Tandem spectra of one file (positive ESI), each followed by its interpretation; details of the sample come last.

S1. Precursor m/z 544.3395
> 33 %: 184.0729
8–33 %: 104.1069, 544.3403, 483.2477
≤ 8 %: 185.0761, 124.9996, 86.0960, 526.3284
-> Likely the lipid LPC 20:4 (C28H50NO7P, [M+H]+). RT 6.2 min.
Peak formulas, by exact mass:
- 544.3403 = precursor
- 526.3284 = C28H49NO6P+ (loss of H2O)
- 184.0729 = C5H15NO4P+
- 124.9996 = C2H6O4P+
- 104.1069 = C5H14NO+
- 86.0960 = C5H12N+

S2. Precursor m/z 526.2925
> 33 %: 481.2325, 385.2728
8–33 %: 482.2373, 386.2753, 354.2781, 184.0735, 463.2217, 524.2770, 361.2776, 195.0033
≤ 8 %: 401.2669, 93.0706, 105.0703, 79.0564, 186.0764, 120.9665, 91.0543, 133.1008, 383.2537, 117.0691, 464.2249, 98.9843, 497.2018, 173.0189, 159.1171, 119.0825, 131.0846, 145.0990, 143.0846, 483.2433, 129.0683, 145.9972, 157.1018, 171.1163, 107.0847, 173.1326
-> Best ion formula, uncertain: C27H45NO7P+. Likely class: Glycerophospholipids. RT 6.2 min.
Peak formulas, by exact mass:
- 481.2325 = C25H38O7P+ (loss of C2H7N)
- 463.2217 = C25H36O6P+ (loss of C2H9NO)
- 385.2728 = C25H37O3+
- 383.2537 = C18H40O6P+
- 361.2776 = C26H35N+•
- 186.0764 = C8H12NO4+
- 184.0735 = C5H15NO4P+
- 173.1326 = C13H17+
- 171.1163 = C13H15+
- 159.1171 = C12H15+
- 157.1018 = C12H13+
- 143.0846 = C11H11+
- 133.1008 = C10H13+
- 131.0846 = C10H11+
- 117.0691 = C9H9+
- 107.0847 = C8H11+
- 105.0703 = C8H9+
- 98.9843 = H4O4P+
- 93.0706 = C7H9+
- 91.0543 = C7H7+

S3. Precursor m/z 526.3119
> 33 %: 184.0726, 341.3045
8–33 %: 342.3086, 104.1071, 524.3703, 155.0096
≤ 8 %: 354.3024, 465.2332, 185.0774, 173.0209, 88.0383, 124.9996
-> Tentatively the lipid LPS 18:0 (C24H48NO9P, [M+H]+). RT 7.0 min.
Peak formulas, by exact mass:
- 341.3045 = C21H41O3+
- 184.0726 = C5H15NO4P+
- 173.0209 = C3H10O6P+
- 155.0096 = C3H8O5P+
- 124.9996 = C2H6O4P+
- 104.1071 = C5H14NO+
- 88.0383 = C3H6NO2+

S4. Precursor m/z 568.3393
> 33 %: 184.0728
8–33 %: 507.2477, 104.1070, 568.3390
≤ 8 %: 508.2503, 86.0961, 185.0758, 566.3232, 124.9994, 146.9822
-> Likely the lipid LPC 22:6 (C30H50NO7P, [M+H]+). RT 6.3 min.
Peak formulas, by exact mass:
- 568.3390 = precursor
- 184.0728 = C5H15NO4P+
- 124.9994 = C2H6O4P+
- 104.1070 = C5H14NO+
- 86.0961 = C5H12N+

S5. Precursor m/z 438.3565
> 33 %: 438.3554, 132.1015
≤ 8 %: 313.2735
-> Likely formula C24H49NO4 ([M+Na]+, ion C24H49NNaO4+). A better scan would help confirm this. RT 7.3 min.
Peak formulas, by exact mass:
- 438.3554 = precursor
- 313.2735 = C19H37O3+
- 132.1015 = C6H14NO2+
Chance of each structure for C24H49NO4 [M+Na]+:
- CCCCCCCCCCCCCCCCCC(=O)OCCN(CCO)CCO, p=0.37
- other, p=0.63

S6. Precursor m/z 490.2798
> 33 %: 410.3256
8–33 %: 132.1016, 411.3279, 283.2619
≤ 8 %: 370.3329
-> Likely formula C22H45NO7S ([M+Na]+, ion C22H45NNaO7S+). RT 6.9 min.
Peak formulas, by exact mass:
- 410.3256 = C22H45NNaO4+ (loss of SO3)
- 283.2619 = C18H35O2+
- 132.1016 = C6H14NO2+
Chance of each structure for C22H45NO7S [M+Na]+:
- CCCCCCCCCCCCCCCC(=O)OCCN(CCO)CCOS(=O)(=O)O (in silico), p=0.20
- other, p=0.80

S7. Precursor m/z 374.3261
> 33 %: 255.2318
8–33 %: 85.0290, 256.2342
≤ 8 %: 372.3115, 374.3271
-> Best ion formula, uncertain: C21H44NO4+. RT 6.2 min.
Peak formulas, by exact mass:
- 374.3271 = precursor
- 255.2318 = C16H31O2+
- 85.0290 = C4H5O2+
Chance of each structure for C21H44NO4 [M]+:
- bis(2-hydroxyethyl)-methyl-(2-tetradecanoyloxyethyl)azanium, CCCCCCCCCCCCCC(=O)OCC[N+](C)(CCO)CCO, p=0.10
- other, p=0.90

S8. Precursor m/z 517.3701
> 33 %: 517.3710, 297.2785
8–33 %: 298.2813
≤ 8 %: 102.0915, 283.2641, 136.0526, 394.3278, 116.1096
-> Best ion formula, uncertain: C26H54NaO8+. Another ion of the same compound would help confirm this. RT 7.2 min.
Peak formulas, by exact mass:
- 517.3710 = precursor
- 297.2785 = C19H37O2+
- 283.2641 = C18H35O2+

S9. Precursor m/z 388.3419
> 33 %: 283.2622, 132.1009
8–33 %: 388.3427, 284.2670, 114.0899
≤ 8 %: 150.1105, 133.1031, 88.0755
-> [M+H]+ of C22H45NO4; probably 2-[bis(2-hydroxyethyl)amino]ethyl hexadecanoate, CCCCCCCCCCCCCCCC(=O)OCCN(CCO)CCO or a near isomer. Likely class: Fatty Acyls. RT 6.7 min.
Peak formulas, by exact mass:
- 388.3427 = precursor
- 283.2622 = C18H35O2+
- 132.1009 = C6H14NO2+
- 88.0755 = C4H10NO+
Chance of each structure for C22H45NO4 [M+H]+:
- 2-[bis(2-hydroxyethyl)amino]ethyl hexadecanoate, CCCCCCCCCCCCCCCC(=O)OCCN(CCO)CCO, p=0.71
- other, p=0.29

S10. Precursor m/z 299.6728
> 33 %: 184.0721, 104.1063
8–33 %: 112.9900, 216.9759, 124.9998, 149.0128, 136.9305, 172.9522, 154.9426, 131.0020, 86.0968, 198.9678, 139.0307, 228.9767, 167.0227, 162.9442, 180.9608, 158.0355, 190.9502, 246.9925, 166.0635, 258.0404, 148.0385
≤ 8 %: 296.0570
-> Low-mass fragments fit 86.0968 C5H12N+. RT 7.1 min.

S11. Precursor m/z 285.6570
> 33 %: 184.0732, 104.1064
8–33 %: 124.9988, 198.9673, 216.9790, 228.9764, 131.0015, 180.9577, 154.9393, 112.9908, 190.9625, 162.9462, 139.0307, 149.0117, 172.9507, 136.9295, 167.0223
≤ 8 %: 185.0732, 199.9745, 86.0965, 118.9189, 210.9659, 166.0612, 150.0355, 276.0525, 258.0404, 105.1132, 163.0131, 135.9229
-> Likely inorganic or metal-containing ion. A better scan would help confirm this. RT 6.4 min.

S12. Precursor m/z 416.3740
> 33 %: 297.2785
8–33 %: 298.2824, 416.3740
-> Likely formula C24H50NO4 ([M]+, ion C24H50NO4+). A better scan would help confirm this. RT 7.0 min.
Peak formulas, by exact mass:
- 416.3740 = precursor
- 297.2785 = C19H37O2+

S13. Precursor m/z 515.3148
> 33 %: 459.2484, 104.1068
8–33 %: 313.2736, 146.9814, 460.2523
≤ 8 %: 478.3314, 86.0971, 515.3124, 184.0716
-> Low-mass fragments fit 104.1068 C5H14NO+, 86.0971 C5H12N+. RT 6.4 min.

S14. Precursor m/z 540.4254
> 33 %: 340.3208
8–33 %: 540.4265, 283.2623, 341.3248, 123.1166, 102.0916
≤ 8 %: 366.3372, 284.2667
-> Likely formula C31H57NO6 ([M+H]+, ion C31H58NO6+). Likely class: Fatty Acyls. RT 7.3 min.
Peak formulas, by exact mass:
- 540.4265 = precursor
- 366.3372 = C23H44NO2+
- 340.3208 = C21H42NO2+
- 283.2623 = C18H35O2+
- 123.1166 = C9H15+
- 102.0916 = C5H12NO+
Chance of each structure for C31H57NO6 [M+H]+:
- CCCCCCCCCCCCCCCC(=O)OCCN1C(C)(C)CC(OC(=O)CCC(=O)O)CC1(C)C (in silico), p=0.23
- other, p=0.77

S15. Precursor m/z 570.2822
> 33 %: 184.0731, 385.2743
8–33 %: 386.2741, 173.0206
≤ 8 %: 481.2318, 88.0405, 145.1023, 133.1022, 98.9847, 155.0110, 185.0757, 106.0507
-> Likely the lipid LPS 22:6 (C28H44NO9P, [M+H]+). RT 6.2 min.
Peak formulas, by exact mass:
- 481.2318 = C25H38O7P+ (loss of C3H7NO2)
- 385.2743 = C25H37O3+
- 184.0731 = C5H15NO4P+
- 173.0206 = C3H10O6P+
- 155.0110 = C3H8O5P+
- 106.0507 = C3H8NO3+
- 98.9847 = H4O4P+

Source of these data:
Source: Mus musculus
Acquired on: impact
Preparation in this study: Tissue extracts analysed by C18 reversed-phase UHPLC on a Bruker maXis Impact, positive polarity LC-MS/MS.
Material: vagina
Method: C18 RP-UHPLC positive maXis Impact
Treatment: Candida colonization
Repository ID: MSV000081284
